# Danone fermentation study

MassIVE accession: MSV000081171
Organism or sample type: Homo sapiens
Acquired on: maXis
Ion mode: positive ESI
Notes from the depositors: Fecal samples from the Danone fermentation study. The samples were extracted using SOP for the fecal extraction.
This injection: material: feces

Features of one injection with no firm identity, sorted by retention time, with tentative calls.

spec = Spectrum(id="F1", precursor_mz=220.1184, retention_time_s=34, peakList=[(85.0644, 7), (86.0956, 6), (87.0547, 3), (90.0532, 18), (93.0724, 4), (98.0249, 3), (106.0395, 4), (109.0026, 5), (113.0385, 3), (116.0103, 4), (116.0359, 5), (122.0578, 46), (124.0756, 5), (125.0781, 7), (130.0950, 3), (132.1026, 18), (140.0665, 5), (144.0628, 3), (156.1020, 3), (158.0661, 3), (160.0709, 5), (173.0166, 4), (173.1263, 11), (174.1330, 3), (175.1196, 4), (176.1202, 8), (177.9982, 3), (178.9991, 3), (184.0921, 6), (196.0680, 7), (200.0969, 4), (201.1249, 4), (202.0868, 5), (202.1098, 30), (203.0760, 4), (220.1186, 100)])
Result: Peaks explained: 156.1020 C8H14NO2+, 132.1026 C6H14NO2+, 124.0756 C7H10NO+, 113.0385 C9H5+, 86.0956 C5H12N+, 85.0644 C5H9O+. Ion formula probably C9H18NO5+.

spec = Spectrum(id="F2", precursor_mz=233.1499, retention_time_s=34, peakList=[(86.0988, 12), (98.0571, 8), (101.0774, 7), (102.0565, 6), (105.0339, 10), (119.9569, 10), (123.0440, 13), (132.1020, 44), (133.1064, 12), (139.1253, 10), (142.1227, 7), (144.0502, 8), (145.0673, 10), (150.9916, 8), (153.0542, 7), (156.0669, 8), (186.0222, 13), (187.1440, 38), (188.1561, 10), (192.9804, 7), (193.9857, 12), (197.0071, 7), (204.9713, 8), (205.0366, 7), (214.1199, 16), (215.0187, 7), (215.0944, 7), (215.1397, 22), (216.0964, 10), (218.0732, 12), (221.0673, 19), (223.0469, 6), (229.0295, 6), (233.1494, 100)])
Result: Losses from the precursor: H2O to 215.1397, CH2O2 to 187.1440. C10H21N2O4+; most likely C10H20N2O4 as [M+H]+. No structure assigned.

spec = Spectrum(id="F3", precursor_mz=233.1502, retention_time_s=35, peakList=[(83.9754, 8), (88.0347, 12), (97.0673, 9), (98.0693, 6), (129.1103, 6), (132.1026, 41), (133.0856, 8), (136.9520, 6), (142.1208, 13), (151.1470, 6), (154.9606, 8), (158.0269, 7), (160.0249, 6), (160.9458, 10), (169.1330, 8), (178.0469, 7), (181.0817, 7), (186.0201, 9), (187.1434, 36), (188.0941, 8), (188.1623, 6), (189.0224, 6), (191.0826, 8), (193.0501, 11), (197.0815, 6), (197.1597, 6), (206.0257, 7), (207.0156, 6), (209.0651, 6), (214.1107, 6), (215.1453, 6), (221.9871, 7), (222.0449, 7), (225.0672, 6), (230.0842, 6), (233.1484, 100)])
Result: Losses from the precursor: CH2O2 to 187.1434, CH2O2 + H2O to 169.1330. Composition C10H21N2O4+; not identified further. A better scan would help confirm this.

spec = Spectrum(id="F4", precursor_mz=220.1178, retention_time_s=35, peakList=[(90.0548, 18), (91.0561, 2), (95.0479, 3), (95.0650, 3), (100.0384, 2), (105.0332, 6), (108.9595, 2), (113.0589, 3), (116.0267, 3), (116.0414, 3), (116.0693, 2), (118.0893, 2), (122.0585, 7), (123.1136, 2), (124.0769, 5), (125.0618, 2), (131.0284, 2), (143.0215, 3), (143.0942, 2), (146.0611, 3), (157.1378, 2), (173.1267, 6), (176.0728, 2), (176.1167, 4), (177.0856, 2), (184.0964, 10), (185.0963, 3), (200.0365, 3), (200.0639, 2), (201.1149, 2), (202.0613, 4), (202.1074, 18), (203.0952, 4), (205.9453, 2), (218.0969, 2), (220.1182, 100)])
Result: Losses from the precursor: H2O to 202.1074, 2 H2O to 184.0964. Composition C9H18NO5+; not identified further.

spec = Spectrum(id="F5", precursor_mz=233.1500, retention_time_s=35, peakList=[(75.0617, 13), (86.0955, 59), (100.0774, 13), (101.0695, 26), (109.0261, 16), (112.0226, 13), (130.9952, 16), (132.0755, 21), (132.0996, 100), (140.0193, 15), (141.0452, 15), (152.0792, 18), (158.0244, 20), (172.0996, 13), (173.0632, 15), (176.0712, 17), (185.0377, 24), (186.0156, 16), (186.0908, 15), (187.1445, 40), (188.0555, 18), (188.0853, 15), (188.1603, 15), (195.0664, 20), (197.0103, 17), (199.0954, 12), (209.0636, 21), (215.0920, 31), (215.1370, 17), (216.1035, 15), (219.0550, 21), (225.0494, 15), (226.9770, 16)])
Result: Losses from the precursor: CH2O2 to 187.1445. Peaks explained: 187.1445 C9H19N2O2+, 86.0955 C5H12N+. Ion formula probably C10H21N2O4+.

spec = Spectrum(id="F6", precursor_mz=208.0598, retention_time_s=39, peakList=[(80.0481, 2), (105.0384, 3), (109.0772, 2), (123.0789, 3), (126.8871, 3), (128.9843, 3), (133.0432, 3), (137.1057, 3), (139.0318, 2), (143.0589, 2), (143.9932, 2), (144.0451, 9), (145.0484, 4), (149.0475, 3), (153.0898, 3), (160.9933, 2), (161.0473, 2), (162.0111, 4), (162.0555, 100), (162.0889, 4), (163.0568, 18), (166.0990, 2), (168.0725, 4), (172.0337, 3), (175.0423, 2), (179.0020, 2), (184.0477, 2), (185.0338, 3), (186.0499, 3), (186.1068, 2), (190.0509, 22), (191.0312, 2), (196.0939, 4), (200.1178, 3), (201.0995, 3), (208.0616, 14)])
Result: C10H10NO4+; most likely C10H9NO4 as [M+H]+. No structure assigned. A better scan would help confirm this.

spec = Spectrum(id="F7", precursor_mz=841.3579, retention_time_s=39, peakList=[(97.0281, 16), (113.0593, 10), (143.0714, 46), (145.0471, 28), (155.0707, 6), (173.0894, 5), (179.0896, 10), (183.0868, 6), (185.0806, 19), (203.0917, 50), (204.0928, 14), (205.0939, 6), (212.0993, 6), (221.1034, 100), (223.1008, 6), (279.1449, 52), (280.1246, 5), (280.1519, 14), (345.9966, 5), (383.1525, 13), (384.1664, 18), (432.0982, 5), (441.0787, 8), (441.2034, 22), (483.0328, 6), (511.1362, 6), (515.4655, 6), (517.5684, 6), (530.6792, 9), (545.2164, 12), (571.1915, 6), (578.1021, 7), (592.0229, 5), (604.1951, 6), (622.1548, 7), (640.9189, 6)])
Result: By mass alone: 113.0593 C6H9O2+, 97.0281 C5H5O2+. No confident formula. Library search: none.

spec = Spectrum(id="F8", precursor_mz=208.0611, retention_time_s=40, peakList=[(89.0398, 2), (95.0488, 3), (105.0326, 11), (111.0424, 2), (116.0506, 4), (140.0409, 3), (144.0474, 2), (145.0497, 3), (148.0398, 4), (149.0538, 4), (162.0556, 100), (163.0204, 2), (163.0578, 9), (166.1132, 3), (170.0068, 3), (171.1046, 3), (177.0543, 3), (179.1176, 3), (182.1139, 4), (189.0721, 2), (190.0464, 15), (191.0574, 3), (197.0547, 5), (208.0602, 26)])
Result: Losses from the precursor: CH2O2 to 162.0556. C10H10NO4+; most likely C10H9NO4 as [M+H]+. No structure assigned. A better scan would help confirm this.

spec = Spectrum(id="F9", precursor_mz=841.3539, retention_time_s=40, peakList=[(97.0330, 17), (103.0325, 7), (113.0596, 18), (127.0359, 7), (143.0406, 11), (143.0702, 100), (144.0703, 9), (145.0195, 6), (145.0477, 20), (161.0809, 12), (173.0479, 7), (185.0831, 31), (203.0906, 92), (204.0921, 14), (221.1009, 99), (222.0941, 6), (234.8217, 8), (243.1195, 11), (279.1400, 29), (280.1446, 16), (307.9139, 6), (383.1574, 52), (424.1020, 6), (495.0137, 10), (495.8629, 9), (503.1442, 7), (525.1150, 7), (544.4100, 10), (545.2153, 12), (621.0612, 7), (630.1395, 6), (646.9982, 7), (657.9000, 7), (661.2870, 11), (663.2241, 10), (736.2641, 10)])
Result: Fragment formulas: 503.1442 C14H31O19+, 221.1009 C9H17O6+, 203.0906 C9H15O5+, 161.0809 C7H13O4+, 143.0702 C7H11O3+, 113.0596 C6H9O2+. C33H61O24+; most likely C33H60O24 as [M+H]+. No structure assigned.

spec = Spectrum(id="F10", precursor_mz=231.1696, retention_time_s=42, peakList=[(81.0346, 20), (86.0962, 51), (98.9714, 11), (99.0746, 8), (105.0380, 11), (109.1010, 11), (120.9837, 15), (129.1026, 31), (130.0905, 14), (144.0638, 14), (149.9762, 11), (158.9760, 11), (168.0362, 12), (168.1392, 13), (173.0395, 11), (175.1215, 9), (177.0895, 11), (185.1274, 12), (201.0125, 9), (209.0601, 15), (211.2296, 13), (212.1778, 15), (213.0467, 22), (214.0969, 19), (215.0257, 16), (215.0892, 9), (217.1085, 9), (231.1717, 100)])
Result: Losses from the precursor: C2H6O to 185.1274. By mass alone: 109.1010 C8H13+, 86.0962 C5H12N+. No confident formula. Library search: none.

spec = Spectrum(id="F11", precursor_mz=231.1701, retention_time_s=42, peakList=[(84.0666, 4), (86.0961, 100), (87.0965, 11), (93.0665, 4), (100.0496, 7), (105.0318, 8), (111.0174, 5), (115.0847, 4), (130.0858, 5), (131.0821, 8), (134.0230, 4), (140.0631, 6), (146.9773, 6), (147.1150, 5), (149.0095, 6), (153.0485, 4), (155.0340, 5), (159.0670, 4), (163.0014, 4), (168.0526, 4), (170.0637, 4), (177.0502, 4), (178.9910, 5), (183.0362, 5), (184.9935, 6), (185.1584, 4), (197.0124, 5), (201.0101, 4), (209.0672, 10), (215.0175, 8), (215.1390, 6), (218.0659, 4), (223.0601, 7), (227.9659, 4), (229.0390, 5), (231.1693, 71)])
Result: Assigned ions: 215.1390 C10H19N2O3+, 131.0821 C5H11N2O2+, 130.0858 C6H12NO2+, 86.0961 C5H12N+. C11H23N2O3+; most likely C11H22N2O3 as [M+H]+. No structure assigned.

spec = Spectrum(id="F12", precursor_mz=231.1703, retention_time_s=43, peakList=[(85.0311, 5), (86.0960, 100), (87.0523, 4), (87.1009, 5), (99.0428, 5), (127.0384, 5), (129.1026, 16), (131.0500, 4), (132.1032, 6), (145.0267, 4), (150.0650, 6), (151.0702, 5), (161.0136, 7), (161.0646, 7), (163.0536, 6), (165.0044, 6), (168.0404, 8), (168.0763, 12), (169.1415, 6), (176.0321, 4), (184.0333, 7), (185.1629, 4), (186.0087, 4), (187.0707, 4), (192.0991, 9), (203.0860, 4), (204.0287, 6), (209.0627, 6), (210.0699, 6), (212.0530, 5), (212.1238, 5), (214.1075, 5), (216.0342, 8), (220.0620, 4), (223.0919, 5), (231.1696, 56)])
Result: Peaks explained: 129.1026 C6H13N2O+, 127.0384 C6H7O3+, 86.0960 C5H12N+. C11H23N2O3+; most likely C11H22N2O3 as [M+H]+. No structure assigned. Likely class: Carboxylic acids and derivatives.

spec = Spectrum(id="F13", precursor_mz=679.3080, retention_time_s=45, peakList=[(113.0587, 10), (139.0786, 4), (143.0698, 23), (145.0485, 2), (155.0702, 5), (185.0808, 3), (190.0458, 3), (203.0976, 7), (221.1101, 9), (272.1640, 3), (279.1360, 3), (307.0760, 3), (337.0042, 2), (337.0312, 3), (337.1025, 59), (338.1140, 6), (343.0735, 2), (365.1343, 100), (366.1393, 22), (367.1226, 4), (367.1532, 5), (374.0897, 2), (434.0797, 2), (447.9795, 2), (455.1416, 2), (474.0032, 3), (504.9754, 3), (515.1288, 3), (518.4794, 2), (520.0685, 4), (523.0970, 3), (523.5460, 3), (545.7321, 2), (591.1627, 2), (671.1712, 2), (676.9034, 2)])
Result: By mass alone: 155.0702 C8H11O3+, 143.0698 C7H11O3+. No confident formula. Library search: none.

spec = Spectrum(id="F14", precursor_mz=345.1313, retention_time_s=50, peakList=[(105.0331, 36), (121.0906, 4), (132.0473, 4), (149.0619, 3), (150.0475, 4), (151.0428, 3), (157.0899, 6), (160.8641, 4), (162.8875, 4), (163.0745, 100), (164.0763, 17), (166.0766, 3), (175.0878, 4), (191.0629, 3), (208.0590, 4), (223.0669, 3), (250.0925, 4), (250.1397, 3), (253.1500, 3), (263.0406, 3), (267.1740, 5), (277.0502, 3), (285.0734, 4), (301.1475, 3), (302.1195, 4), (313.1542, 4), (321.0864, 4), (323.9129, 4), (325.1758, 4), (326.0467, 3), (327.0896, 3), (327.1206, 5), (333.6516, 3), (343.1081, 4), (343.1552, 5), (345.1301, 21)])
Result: Ion formula probably C17H22NaO6+. A better scan would help confirm this.

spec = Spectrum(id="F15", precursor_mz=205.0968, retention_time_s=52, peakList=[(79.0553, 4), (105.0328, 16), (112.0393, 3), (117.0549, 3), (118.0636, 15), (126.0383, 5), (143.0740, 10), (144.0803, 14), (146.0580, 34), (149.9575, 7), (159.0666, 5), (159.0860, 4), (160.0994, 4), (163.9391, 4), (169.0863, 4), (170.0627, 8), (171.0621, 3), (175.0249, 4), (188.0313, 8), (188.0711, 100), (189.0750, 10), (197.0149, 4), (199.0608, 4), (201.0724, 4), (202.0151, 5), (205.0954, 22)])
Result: Losses from the precursor: NH3 to 188.0711. C11H13N2O2+; most likely C11H12N2O2 as [M+H]+. No structure assigned. A better scan would help confirm this.
Chance of each structure for C11H12N2O2 [M+H]+: 0.23 Tryptophan, NC(Cc1c[nH]c2ccccc12)C(=O)O; 0.04 2-(1H-indol-3-ylmethylamino)acetic acid, O=C(O)CNCc1c[nH]c2ccccc12; 0.73 other

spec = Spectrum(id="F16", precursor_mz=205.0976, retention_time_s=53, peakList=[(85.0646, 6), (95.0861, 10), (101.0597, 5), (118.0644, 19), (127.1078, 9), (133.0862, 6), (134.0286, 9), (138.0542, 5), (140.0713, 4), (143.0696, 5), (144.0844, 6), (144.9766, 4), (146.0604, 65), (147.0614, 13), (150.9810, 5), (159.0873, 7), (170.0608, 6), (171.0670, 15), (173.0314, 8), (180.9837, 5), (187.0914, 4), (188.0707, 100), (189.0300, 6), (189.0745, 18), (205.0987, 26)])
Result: Losses from the precursor: NH3 to 188.0707. [M+H]+ of C11H12N2O2, probably Tryptophan, NC(Cc1c[nH]c2ccccc12)C(=O)O.
Chance of each structure for C11H12N2O2 [M+H]+: 0.81 Tryptophan, NC(Cc1c[nH]c2ccccc12)C(=O)O; 0.19 other
